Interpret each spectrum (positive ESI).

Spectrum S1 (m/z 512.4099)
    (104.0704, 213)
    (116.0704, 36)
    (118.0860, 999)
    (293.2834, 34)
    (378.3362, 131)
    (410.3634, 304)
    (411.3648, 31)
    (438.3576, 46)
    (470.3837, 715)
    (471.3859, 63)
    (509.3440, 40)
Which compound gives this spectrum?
Fragments with one fitting formula: 118.0860 C5H12NO2+, 104.0704 C4H10NO2+. Retention time: 1054 s.

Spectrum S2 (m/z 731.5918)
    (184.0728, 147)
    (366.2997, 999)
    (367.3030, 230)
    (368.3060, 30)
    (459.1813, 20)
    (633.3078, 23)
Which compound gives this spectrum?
Tentative composition C44H79N2O6+. Retention time: 1032 s.

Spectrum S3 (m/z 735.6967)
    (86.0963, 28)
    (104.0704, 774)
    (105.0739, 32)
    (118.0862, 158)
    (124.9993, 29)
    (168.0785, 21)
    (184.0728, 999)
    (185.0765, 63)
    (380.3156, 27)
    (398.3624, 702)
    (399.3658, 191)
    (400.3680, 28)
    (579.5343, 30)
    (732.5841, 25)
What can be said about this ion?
Fragments with one fitting formula: 118.0862 C5H12NO2+, 104.0704 C4H10NO2+. Retention time: 1058 s.

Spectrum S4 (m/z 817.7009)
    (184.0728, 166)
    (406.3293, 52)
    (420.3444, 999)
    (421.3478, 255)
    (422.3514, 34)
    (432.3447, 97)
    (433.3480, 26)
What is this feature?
Tentative composition C48H94N2NaO6+. Likely class: Carboxylic acids and derivatives. Another ion of the same compound would help confirm this. Retention time: 1042 s.

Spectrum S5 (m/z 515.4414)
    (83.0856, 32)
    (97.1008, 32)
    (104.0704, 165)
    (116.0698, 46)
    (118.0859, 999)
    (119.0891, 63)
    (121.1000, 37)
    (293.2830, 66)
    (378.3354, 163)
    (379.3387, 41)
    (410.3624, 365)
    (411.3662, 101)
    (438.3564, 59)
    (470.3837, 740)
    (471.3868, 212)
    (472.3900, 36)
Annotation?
Mass differences fit C2H7N to 470.3837. Tentative composition C29H59N2O5+. Retention time: 1056 s.

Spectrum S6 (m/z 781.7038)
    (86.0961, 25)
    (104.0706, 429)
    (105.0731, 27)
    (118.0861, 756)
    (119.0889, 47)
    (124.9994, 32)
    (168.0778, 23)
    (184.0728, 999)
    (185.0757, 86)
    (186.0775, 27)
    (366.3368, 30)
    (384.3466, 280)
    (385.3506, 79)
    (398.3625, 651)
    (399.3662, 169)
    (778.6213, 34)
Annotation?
Fragments with one fitting formula: 118.0861 C5H12NO2+, 104.0706 C4H10NO2+. Retention time: 1055 s.

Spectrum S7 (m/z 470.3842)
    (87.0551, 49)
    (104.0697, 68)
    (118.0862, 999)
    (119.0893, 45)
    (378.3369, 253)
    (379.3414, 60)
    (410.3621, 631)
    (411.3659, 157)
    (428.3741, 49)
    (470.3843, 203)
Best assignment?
Mass differences fit C2H4O2 to 410.3621. Tentative composition C27H52NO5+. Retention time: 1028 s.

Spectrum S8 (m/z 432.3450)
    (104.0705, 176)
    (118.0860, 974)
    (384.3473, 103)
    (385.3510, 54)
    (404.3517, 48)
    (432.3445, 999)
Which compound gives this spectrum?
C25H47NNaO3+; most likely C25H47NO3 as [M+Na]+. No structure assigned. Another ion of the same compound would help confirm this. Retention time: 1048 s.

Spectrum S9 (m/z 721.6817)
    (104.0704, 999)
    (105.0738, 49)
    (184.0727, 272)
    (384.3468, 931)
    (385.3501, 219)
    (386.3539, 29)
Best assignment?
Fragments with one fitting formula: 104.0704 C4H10NO2+. Tentative formulas, best first: C45H89N2O4+ (78% of fragment height). Retention time: 1027 s.

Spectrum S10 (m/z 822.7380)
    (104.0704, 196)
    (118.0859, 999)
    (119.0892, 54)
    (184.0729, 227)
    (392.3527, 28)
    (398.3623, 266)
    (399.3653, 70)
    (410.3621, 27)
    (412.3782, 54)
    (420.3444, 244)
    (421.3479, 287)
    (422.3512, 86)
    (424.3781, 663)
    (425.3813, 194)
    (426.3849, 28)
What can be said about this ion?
Fragments with one fitting formula: 118.0859 C5H12NO2+, 104.0704 C4H10NO2+. Retention time: 1060 s.

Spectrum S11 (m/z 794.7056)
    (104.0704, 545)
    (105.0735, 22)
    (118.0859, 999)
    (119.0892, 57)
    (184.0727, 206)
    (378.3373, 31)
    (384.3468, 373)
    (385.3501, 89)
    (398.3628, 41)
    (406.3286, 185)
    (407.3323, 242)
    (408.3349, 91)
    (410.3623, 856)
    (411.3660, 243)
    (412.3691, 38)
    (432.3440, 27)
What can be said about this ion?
Fragments with one fitting formula: 118.0859 C5H12NO2+, 104.0704 C4H10NO2+. Retention time: 1037 s.

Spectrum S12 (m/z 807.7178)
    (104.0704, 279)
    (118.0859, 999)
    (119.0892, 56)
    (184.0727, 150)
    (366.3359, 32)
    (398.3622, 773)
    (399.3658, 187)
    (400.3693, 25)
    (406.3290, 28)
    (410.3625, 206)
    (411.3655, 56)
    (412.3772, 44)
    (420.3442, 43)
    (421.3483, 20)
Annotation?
Fragments with one fitting formula: 118.0859 C5H12NO2+, 104.0704 C4H10NO2+. Retention time: 1052 s.

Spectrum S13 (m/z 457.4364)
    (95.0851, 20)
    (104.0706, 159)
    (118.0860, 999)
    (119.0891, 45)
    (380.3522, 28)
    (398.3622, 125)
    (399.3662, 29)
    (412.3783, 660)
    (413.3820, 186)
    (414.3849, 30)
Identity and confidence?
Mass differences fit C2H7N to 412.3783, C3H9N to 398.3622. Fragments with one fitting formula: 118.0860 C5H12NO2+, 104.0706 C4H10NO2+. Tentative formulas, best first: C27H57N2O3+ (74% of fragment height). Retention time: 1065 s.

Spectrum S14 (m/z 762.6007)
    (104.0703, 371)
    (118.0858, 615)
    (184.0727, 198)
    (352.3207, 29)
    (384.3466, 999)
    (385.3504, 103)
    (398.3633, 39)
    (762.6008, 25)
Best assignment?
C42H85NO8P+; most likely C42H84NO8P as [M+H]+. No structure assigned. A better scan would help confirm this. Retention time: 1031 s.

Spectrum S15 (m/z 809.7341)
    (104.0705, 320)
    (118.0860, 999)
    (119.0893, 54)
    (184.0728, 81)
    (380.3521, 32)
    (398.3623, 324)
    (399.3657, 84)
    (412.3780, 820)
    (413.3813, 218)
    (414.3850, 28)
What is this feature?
Fragments with one fitting formula: 118.0860 C5H12NO2+, 104.0705 C4H10NO2+. Retention time: 1066 s.

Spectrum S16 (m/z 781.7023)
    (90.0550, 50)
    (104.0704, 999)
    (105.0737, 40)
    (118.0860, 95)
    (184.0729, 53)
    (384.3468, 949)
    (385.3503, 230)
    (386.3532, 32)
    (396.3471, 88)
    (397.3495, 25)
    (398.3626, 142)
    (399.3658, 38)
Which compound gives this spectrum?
Fragments with one fitting formula: 118.0860 C5H12NO2+, 104.0704 C4H10NO2+, 90.0550 C3H8NO2+. Retention time: 1027 s.

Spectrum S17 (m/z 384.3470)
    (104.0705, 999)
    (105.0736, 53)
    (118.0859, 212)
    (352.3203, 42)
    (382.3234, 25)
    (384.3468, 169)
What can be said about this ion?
Likely N-Stearoyl valine, CCCCCCCCCCCCCCCCCC(=O)NC(C(=O)O)C(C)C or a close isomer (C23H45NO3, [M+H]+). Retention time: 1049 s.

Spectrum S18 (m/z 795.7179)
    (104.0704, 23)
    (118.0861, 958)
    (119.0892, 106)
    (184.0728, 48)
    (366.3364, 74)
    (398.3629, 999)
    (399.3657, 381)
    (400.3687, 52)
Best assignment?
Tentative composition C48H95N2O6+. Another ion of the same compound would help confirm this. Retention time: 1050 s.

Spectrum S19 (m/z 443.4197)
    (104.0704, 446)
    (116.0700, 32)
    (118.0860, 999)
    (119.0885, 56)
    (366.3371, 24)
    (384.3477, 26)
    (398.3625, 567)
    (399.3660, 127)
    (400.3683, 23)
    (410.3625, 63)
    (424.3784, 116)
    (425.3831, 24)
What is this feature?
Mass differences fit C2H7N to 398.3625. Tentative composition C26H55N2O3+. Retention time: 1043 s.

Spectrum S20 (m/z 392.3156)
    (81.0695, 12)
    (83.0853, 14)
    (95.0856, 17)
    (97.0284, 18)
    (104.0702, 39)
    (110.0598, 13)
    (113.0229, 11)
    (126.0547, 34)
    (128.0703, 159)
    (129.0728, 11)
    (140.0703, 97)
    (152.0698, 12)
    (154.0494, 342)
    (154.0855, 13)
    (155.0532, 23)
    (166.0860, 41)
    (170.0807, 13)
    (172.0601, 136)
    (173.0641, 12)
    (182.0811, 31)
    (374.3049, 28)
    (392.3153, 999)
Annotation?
C24H42NO3+; most likely C24H41NO3 as [M+H]+. No structure assigned. Retention time: 1045 s.

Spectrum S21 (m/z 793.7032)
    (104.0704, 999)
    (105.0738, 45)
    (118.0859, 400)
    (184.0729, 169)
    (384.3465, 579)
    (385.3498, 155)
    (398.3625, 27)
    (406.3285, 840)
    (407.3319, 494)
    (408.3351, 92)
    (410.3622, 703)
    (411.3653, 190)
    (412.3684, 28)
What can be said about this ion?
Fragments with one fitting formula: 118.0859 C5H12NO2+, 104.0704 C4H10NO2+. Retention time: 1035 s.

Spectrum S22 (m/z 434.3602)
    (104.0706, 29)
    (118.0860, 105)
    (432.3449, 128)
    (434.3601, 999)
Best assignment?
C25H49NNaO3+; most likely C25H49NO3 as [M+Na]+. No structure assigned. Another ion of the same compound would help confirm this. Retention time: 1063 s.

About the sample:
Source: Melophlus (sponge)
Setting: Guam
Material: frozen sponge tissue
Method: C18 reversed phase, positive ESI, Bruker ImpactII Qq-TOF
Extract: dichloromethane-methanol (1:1)
Project: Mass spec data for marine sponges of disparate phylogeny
